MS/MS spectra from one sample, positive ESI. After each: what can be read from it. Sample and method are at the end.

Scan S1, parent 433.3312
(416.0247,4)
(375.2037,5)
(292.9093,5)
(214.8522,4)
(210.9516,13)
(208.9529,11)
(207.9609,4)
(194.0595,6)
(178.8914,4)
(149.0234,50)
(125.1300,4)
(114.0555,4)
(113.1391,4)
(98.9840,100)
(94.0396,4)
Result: Best ion formula, uncertain: C27H45O4+. This scan alone may not settle the call. Much of the strong signal is not assigned to this ion. Eluted at 87.3 min.

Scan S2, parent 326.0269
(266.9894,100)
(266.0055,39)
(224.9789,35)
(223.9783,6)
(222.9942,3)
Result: Precursor loses C2H4O2 to 266.0055. Formula candidates: C12H12N3O4S2+ (score 0.42, explains 92%); C14H7F3NO5+ (score 0.35, explains 90%). Eluted at 87.6 min.

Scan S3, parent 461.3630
(403.2321,7)
(294.6883,7)
(255.1189,7)
(222.9769,14)
(221.0797,9) (C12H13O4+)
(214.0081,5)
(169.1559,7)
(149.0235,100) (C8H5O3+)
(138.0000,7)
(124.1192,5)
(105.0031,6)
(97.9172,6)
Result: C29H49O4+; most likely C29H48O4 as [M+H]+. No structure assigned. This scan alone may not settle the call. Confidence 0.80. Eluted at 87.6 min.
Structure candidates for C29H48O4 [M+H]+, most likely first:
- 12% 1-O-decyl 2-O-undecyl benzene-1,2-dicarboxylate, CCCCCCCCCCCOC(=O)c1ccccc1C(=O)OCCCCCCCCCC
- 4% 2-henicosoxycarbonylbenzoic acid, CCCCCCCCCCCCCCCCCCCCCOC(=O)c1ccccc1C(=O)O
- 3% 1-O-octyl 2-O-tridecyl benzene-1,2-dicarboxylate, CCCCCCCCCCCCCOC(=O)c1ccccc1C(=O)OCCCCCCCC
- 81% other

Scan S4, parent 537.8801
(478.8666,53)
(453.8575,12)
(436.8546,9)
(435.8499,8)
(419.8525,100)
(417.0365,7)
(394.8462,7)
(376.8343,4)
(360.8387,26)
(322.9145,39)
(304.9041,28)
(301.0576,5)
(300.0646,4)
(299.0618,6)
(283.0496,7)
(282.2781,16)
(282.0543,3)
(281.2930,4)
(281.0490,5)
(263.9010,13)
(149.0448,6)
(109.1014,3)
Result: Likely inorganic or metal-containing ion. Confidence 0.80. Eluted at 87.7 min.

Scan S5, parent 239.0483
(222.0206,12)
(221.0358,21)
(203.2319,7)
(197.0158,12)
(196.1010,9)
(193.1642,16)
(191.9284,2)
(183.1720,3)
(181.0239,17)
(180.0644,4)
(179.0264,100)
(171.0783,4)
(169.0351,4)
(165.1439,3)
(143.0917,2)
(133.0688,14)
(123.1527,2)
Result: Precursor loses C2H4O2 to 179.0264. Formula candidates: C10H11N2O3S+ (score 0.13, explains 18%). Eluted at 87.7 min.

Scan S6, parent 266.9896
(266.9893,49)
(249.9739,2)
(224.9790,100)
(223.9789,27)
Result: Likely inorganic or metal-containing ion. Confidence 0.80. Eluted at 87.7 min.

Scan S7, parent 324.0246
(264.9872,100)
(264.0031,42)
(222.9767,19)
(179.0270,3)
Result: Precursor loses C2H4O2 to 264.0031. Formula candidates: C8H16KNO8P+ (score 0.40, explains 87%). Eluted at 87.8 min.

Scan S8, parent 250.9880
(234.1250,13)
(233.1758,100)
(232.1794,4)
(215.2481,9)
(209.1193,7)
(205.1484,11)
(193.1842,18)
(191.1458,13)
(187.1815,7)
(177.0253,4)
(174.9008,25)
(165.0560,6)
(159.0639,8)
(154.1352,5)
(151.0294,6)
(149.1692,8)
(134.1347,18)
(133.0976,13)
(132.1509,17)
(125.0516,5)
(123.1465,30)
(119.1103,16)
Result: Likely inorganic or metal-containing ion. This scan alone may not settle the call. Confidence 0.78. Eluted at 88.3 min.

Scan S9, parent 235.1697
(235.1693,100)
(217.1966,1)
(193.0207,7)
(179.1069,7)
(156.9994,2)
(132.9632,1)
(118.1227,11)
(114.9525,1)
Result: Best ion formula, uncertain: C15H23O2+. The call may need more than this one scan. Eluted at 88.3 min.

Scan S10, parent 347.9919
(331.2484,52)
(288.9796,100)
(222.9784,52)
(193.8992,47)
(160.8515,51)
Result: Likely inorganic or metal-containing ion. Confidence 0.65. Eluted at 88.3 min.

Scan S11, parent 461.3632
(456.1631,5)
(337.9637,6)
(332.8805,6)
(271.0734,6)
(223.9783,10)
(222.9775,11)
(188.8233,6)
(161.1371,7)
(152.8211,5)
(149.0233,100) (C8H5O3+)
(144.1207,6)
(138.0001,10)
(124.8748,6)
(118.1541,6)
Result: Best ion formula, uncertain: C29H49O4+. This scan alone may not settle the call. Confidence 0.84. Eluted at 88.7 min.

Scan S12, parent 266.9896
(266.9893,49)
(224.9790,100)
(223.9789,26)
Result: Likely inorganic or metal-containing ion. Confidence 0.80. Eluted at 88.8 min.

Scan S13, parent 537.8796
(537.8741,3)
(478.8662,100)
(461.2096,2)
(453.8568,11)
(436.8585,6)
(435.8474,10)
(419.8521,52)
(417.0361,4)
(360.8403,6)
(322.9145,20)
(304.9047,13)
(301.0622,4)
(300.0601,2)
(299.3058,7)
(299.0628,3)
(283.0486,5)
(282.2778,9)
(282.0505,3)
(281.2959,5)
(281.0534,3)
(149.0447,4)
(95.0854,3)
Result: Likely inorganic or metal-containing ion. Confidence 0.80. Eluted at 89.0 min.

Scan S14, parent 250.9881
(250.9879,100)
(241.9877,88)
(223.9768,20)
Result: Likely inorganic or metal-containing ion. Confidence 0.80. Eluted at 89.3 min.

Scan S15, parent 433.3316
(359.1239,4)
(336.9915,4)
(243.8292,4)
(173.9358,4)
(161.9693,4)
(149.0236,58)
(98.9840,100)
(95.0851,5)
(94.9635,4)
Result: Best ion formula, uncertain: C27H45O4+. Much of the strong signal is not assigned to this ion. Eluted at 89.5 min.

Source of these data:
Sample origin: Homo sapiens
Acquired on: LTQ Orbitrap Velos
Preparation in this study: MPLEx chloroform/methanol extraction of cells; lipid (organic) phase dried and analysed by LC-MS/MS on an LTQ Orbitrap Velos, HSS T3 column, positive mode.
Material: primary lung fibroblasts
Time: 0 h
Treatment: icMERS-CoV infection
Method: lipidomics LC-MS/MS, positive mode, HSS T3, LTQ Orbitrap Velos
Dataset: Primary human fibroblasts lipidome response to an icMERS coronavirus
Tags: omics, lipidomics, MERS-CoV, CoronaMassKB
